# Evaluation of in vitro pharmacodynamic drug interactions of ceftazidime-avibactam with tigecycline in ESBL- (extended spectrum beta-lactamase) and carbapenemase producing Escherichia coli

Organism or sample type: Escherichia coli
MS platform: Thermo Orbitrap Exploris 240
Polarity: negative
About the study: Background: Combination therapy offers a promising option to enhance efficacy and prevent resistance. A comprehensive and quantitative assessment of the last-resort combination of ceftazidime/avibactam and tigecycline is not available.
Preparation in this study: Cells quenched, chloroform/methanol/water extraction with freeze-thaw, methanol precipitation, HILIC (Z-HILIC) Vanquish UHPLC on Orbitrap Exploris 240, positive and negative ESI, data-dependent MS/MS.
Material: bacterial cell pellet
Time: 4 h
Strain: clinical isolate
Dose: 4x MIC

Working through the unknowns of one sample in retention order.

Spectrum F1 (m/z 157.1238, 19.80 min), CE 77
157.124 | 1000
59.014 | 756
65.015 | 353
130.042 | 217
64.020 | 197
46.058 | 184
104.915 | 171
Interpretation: Likely formula C9H18O2 ([M-H]-, ion C9H17O2-). The spectrum may be mixed.

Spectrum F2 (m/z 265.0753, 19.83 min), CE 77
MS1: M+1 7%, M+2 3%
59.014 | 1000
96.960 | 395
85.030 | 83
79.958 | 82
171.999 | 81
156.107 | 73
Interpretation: The ion is C10H17O6S-. This scan alone may not settle the call. (p = 0.93).
Peak assignments: 59.014 C2H3O2-; 85.030 C4H5O2-; 96.960 HO4S-

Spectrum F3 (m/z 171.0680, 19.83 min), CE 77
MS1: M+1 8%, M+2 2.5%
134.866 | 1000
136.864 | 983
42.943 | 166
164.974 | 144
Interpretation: The ion is C9H7N4-. This scan alone may not settle the call. Much of the strong signal is not assigned to this ion.
